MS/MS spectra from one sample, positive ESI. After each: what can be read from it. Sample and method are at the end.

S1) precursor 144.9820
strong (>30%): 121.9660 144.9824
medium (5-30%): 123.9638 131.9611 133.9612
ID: Reads as inorganic or metal-containing ion. It comes off at 354 s.

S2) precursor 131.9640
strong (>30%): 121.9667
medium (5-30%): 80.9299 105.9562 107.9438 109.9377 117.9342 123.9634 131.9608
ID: Reads as inorganic or metal-containing ion. A better scan would help confirm this. It comes off at 354 s.

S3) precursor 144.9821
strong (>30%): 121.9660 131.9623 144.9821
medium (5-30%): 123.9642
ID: Reads as inorganic or metal-containing ion. It comes off at 355 s.

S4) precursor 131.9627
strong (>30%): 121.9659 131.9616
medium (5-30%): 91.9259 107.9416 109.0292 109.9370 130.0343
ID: Reads as inorganic or metal-containing ion. A better scan would help confirm this. It comes off at 355 s.

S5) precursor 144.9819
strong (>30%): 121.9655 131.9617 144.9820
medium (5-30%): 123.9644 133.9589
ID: Reads as inorganic or metal-containing ion. It comes off at 355 s.

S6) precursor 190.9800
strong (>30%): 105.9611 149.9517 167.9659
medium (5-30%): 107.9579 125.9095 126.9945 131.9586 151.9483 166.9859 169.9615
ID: Reads as inorganic or metal-containing ion. It comes off at 356 s.

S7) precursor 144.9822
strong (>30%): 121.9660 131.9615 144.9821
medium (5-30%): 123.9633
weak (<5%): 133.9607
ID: Reads as inorganic or metal-containing ion. It comes off at 357 s.

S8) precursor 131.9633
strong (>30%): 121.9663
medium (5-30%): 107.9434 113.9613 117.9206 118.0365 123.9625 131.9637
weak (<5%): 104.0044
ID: Reads as inorganic or metal-containing ion. A better scan would help confirm this. It comes off at 357 s.

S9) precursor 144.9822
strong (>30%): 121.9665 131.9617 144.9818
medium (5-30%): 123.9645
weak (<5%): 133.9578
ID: Reads as inorganic or metal-containing ion. It comes off at 358 s.

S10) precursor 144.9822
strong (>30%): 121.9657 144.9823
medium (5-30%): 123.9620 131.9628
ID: Reads as inorganic or metal-containing ion. It comes off at 359 s.

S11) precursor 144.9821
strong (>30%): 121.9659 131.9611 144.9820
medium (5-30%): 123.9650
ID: Reads as inorganic or metal-containing ion. It comes off at 359 s.

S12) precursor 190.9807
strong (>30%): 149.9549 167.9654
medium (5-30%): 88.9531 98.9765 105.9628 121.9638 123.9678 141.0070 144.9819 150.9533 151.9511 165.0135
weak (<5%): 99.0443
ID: Reads as inorganic or metal-containing ion. It comes off at 360 s.

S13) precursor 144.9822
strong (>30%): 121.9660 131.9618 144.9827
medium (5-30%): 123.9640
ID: Reads as inorganic or metal-containing ion. It comes off at 360 s.

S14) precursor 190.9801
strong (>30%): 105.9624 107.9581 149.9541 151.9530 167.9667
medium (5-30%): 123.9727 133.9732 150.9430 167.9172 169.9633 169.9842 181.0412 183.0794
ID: Reads as inorganic or metal-containing ion. It comes off at 361 s.

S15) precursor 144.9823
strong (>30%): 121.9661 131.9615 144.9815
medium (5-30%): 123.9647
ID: Reads as inorganic or metal-containing ion. It comes off at 361 s.

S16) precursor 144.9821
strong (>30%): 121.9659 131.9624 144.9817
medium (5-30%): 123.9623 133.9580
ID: Reads as inorganic or metal-containing ion. It comes off at 362 s.

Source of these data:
Species: Citrus sinensis
Instrument: maXis 4G
Extract: ethanol
Material: leaf
Strain: Valencia orange
Project: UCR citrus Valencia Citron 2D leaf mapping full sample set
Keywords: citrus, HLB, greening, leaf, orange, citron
